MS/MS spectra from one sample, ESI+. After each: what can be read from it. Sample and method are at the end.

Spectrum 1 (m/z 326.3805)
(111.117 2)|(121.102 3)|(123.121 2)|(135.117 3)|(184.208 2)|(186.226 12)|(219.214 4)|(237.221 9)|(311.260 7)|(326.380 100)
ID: Ion formula C22H48N+; adduct and structure open. A better scan would help confirm this. It comes off at 8.8 min.

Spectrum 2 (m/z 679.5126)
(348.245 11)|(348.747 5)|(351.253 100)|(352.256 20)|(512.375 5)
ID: Probably MG 16:1, C19H36O4, as [2M+Na]+. Another ion of the same compound would help confirm this. (p = 0.73). It comes off at 8.8 min.

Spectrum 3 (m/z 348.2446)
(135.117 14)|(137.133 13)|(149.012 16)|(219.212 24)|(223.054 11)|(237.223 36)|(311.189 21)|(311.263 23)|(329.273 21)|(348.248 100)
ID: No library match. No confident formula. It comes off at 8.9 min.

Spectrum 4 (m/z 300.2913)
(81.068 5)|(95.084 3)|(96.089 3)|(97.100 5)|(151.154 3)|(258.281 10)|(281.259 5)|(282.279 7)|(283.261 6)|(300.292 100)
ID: Ion formula C18H38NO2+; adduct and structure open. It comes off at 8.9 min.

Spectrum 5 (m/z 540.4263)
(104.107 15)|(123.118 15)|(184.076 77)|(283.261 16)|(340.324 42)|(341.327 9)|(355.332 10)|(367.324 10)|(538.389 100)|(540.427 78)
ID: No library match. No confident formula. Low-mass fragments fit 123.118 C9H15+, 104.107 C5H14NO+. It comes off at 8.9 min.

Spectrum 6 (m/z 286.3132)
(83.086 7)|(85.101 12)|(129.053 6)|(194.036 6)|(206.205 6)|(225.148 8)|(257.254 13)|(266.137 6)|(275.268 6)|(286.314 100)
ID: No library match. No confident formula. Low-mass fragments fit 85.101 C6H13+, 83.086 C6H11+. It comes off at 8.9 min.

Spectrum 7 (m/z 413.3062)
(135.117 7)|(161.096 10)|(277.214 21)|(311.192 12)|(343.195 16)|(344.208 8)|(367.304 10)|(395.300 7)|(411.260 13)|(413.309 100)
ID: Tentative composition C27H41O3+. It comes off at 9.0 min.

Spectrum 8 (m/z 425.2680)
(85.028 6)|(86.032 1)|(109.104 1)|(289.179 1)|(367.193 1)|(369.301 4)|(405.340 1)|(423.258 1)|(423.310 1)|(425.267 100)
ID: Tentative composition C20H42O7P+. A better scan would help confirm this. It comes off at 9.1 min.

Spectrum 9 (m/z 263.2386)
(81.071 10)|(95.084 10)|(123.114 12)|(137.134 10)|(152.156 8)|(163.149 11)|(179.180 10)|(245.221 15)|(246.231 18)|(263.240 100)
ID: Tentative composition C18H31O+. Possibly formed in the source. It comes off at 9.1 min.

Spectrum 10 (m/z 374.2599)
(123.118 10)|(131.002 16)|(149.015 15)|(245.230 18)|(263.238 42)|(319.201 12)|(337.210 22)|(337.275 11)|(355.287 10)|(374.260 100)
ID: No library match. No confident formula. Low-mass fragments fit 123.118 C9H15+. It comes off at 9.1 min.

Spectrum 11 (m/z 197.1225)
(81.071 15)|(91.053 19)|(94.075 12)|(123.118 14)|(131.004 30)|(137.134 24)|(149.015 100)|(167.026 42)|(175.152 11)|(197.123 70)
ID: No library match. No confident formula. It comes off at 9.1 min.

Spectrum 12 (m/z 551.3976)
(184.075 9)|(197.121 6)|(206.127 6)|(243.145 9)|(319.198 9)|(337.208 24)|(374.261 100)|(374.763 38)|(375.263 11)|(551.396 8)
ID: Tentative composition C31H56N2O4P+. Another ion of the same compound would help confirm this. (p = 0.72). It comes off at 9.2 min.

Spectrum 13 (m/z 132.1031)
(86.096 97) "C5H12N+ loss of CH2O2"|(87.101 11)|(132.104 100) "precursor"
ID: C6H14NO2+; most likely C6H13NO2 as [M+H]+. No structure assigned. A better scan would help confirm this. (p = 0.87). It comes off at 9.3 min.
Possible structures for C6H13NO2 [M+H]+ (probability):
45% Leucine, CC(C)CC(N)C(=O)O
7% Isoleucine, CCC(C)C(N)C(=O)O
48% none of these

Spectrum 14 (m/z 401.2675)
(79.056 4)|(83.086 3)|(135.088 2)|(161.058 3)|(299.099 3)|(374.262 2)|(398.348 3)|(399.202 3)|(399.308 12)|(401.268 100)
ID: Tentative composition C23H38NaO4+. A better scan would help confirm this. It comes off at 9.3 min.

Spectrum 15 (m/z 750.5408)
(184.075 100)|(361.273 65) "C23H37O3+"|(385.283 21)|(399.268 84)|(401.267 22)|(576.407 42) "C30H59NO7P+"|(576.904 21)|(611.541 23) "C41H71O3+"|(748.539 20)|(750.542 85) "precursor"
ID: Tentative composition C43H77NO7P+. A better scan would help confirm this. (p = 0.72). It comes off at 9.3 min.

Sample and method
Organism: Mus musculus
MS platform: maXis
Sample metadata: strain: C57Bl/6; method: reverse phase C18, ESI positive, maXis Impact HD; material: feces; treatment: high-fat diet; antibiotics: none; time: 11 months; extract: ethanol-water (9:1); health: NASH, HCC, CD8KO; genotype: Cd8a knockout
Data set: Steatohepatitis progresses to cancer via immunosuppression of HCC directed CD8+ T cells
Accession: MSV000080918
